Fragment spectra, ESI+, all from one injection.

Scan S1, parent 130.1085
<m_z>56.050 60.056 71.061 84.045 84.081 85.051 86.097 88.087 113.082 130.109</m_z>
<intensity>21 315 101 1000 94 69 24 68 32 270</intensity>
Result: C4H12N5+; most likely C4H11N5 as [M+H]+. No structure assigned. Some main peaks are unassigned, so the spectrum may be mixed. Eluted at 1.9 min.

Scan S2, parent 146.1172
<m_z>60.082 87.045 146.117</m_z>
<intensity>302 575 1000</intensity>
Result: [M]+ of C7H16NO2; best candidate, uncertain: Deoxycarnitine, C[N+](C)(C)CCCC(=O)O. Confidence 0.67. Eluted at 1.8 min.
Chance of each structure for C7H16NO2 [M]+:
Deoxycarnitine, C[N+](C)(C)CCCC(=O)O, p=0.67
Acetylcholine, CC(=O)OCC[N+](C)(C)C, p=0.16
other, p=0.17
Assigned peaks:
146.117: C7H16NO2+ precursor
87.045: C4H7O2+ (C3H9N lost)
60.082: C3H10N+ (C4H6O2 lost)

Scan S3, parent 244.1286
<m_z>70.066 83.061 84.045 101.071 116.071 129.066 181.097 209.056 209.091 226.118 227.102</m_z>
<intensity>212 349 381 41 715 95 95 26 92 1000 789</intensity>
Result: [M+H]+ of C10H17N3O4; a weak lead is glutaminylproline, NC(=O)CCC(N)C(=O)N1CCCC1C(=O)O or something close to it. Confidence 0.61. Eluted at 2.0 min.
Chance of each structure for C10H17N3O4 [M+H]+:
glutaminylproline, NC(=O)CCC(N)C(=O)N1CCCC1C(=O)O, p=0.61
other, p=0.39
Assigned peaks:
226.118: C10H16N3O3+ (H2O lost)
181.097: C9H13N2O2+ (CH5NO2 lost)
129.066: C5H9N2O2+ (C5H9NO2 lost)
116.071: C5H10NO2+ (C5H8N2O2 lost)
101.071: C4H9N2O+ (C6H9NO3 lost)
84.045: C4H6NO+ (C6H12N2O3 lost)
83.061: C4H7N2+ (C6H11NO4 lost)
70.066: C4H8N+ (C6H10N2O4 lost)

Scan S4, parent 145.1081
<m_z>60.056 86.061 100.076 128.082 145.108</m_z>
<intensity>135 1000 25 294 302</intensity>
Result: Likely 4-guanidinobutanamide, NC(=O)CCCN=C(N)N (C5H12N4O, [M+H]+). Confidence 0.82. Eluted at 1.8 min.
Chance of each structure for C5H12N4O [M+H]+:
4-guanidinobutanamide, NC(=O)CCCN=C(N)N, p=0.82
other, p=0.18
Assigned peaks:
145.108: C5H13N4O+ precursor
128.082: C5H10N3O+ (NH3 lost)
86.061: C4H8NO+ from *CCCC(N)=O

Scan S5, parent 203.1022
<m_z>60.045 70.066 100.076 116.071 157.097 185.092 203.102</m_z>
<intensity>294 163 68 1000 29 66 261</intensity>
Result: [M+H]+ of C8H14N2O4; probably Ser-Pro, NC(CO)C(=O)N1CCCC1C(=O)O or a near isomer. Confidence 0.71. Eluted at 2.0 min.
Chance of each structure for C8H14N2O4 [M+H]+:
Ser-Pro, NC(CO)C(=O)N1CCCC1C(=O)O, p=0.71
other, p=0.29
Assigned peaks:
203.102: C8H15N2O4+ precursor
185.092: C8H13N2O3+ (H2O lost)
116.071: C5H10NO2+ (C3H5NO2 lost)
100.076: C5H10NO+ (C3H5NO3 lost)
70.066: C4H8N+ (C4H7NO4 lost)
60.045: C2H6NO+ (C6H9NO3 lost)

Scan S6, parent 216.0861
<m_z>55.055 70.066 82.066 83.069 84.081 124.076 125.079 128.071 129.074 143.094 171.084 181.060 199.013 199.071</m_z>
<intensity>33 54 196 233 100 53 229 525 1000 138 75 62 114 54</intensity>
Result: Ion formula C9H14NO5+; adduct and structure open. A better scan would help confirm this. Some main peaks are unassigned, so the spectrum may be mixed. Eluted at 2.0 min.

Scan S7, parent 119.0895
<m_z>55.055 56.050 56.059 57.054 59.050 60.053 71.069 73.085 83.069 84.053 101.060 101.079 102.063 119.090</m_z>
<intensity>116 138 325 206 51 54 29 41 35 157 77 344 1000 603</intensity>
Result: Neutral losses: NH3 to 102.063, H2O to 101.079, H2O + NH3 to 84.053. Eluted at 1.9 min.

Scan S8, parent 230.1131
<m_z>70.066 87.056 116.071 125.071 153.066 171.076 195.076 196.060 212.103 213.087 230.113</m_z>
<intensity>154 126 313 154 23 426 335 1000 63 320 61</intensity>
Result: Ion formula C9H16N3O4+; adduct and structure open. Confidence 1.00. Eluted at 2.0 min.
Assigned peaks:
230.113: C9H16N3O4+ precursor
213.087: C9H13N2O4+ (NH3 lost)
212.103: C9H14N3O3+ (H2O lost)
195.076: C9H11N2O3+ (H2O + NH3 lost)
171.076: C7H11N2O3+ (C2H5NO lost)
125.071: C6H9N2O+ (C3H7NO3 lost)
116.071: C5H10NO2+ (C4H6N2O2 lost)
87.056: C3H7N2O+ (C6H9NO3 lost)
70.066: C4H8N+ (C5H8N2O4 lost)

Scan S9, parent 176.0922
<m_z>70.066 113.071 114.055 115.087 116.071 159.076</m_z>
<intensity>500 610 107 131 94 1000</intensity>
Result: By mass alone: 116.071 C5H10NO2+, 115.087 C5H11N2O+, 114.055 C5H8NO2+, 113.071 C5H9N2O+. Eluted at 1.9 min.

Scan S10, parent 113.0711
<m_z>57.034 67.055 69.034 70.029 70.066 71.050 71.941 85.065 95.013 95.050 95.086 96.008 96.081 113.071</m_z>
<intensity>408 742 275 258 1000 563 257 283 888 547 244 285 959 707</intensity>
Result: Best ion formula, uncertain: C5H9N2O+. A better scan would help confirm this. Eluted at 1.9 min.

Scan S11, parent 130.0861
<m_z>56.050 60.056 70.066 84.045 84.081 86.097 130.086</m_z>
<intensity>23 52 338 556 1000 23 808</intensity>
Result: [M+H]+ of C6H11NO2; best candidate, uncertain: Pipecolic acid, O=C(O)C1CCCCN1. Confidence 0.69. Eluted at 1.9 min.
Chance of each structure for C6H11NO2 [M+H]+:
Pipecolic acid, O=C(O)C1CCCCN1, p=0.69
other, p=0.31
Assigned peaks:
130.086: C6H12NO2+ precursor
84.081: C5H10N+ (CH2O2 lost)
84.045: C4H6NO+ (C2H6O lost)
70.066: C4H8N+ (C2H4O2 lost)

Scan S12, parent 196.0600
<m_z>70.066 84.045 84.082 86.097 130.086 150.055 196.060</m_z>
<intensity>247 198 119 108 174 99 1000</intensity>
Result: Ion formula C9H10NO4+; adduct and structure open. May be an in-source fragment. Eluted at 2.1 min.

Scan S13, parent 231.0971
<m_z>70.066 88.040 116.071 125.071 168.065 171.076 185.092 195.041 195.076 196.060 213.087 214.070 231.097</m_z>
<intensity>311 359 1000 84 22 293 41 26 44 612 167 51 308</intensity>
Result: [M+H]+ of C9H14N2O5; probably Aspartyl-proline, NC(CC(=O)O)C(=O)N1CCCC1C(=O)O or a near isomer. Class: Carboxylic acids and derivatives. Confidence 0.71. Eluted at 2.1 min.
Chance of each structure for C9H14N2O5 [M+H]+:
Aspartyl-proline, NC(CC(=O)O)C(=O)N1CCCC1C(=O)O, p=0.71
other, p=0.29
Assigned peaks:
231.097: C9H15N2O5+ precursor
213.087: C9H13N2O4+ (H2O lost)
196.060: C9H10NO4+ (H2O + NH3 lost)
195.076: C9H11N2O3+ (2 H2O lost)
185.092: C8H13N2O3+ (CH2O2 lost)
171.076: C7H11N2O3+ (C2H4O2 lost)
125.071: C6H9N2O+ (C3H6O4 lost)
116.071: C5H10NO2+ (C4H5NO3 lost)
88.040: C3H6NO2+ (C6H9NO3 lost)
70.066: C4H8N+ (C5H7NO5 lost)

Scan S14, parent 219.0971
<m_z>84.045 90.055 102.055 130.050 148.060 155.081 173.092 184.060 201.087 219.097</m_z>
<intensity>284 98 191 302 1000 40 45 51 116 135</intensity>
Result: [M+H]+ of C8H14N2O5; probably Alanine glutamate, CC(N)C(=O)NC(CCC(=O)O)C(=O)O or a near isomer. Class: Carboxylic acids and derivatives. Confidence 0.82. Eluted at 1.9 min.
Chance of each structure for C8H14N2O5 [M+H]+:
Alanine glutamate, CC(N)C(=O)NC(CCC(=O)O)C(=O)O, p=0.82
other, p=0.18
Assigned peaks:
219.097: C8H15N2O5+ precursor
201.087: C8H13N2O4+ (H2O lost)
184.060: C8H10NO4+ (H2O + NH3 lost)
173.092: C7H13N2O3+ (CH2O2 lost)
155.081: C7H11N2O2+ (CH2O2 + H2O lost)
148.060: C5H10NO4+ (C3H5NO lost)
130.050: C5H8NO3+ (C3H7NO2 lost)
102.055: C4H8NO2+ (C4H7NO3 lost)
90.055: C3H8NO2+ (C5H7NO3 lost)
84.045: C4H6NO+ (C4H9NO4 lost)

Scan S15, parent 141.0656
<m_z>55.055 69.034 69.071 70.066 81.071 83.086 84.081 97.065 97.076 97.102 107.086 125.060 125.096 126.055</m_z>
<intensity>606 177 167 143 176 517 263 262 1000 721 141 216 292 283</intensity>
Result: Ion formula C6H9N2O2+; adduct and structure open. Eluted at 2.0 min.

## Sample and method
Instrument: Q Exactive
Study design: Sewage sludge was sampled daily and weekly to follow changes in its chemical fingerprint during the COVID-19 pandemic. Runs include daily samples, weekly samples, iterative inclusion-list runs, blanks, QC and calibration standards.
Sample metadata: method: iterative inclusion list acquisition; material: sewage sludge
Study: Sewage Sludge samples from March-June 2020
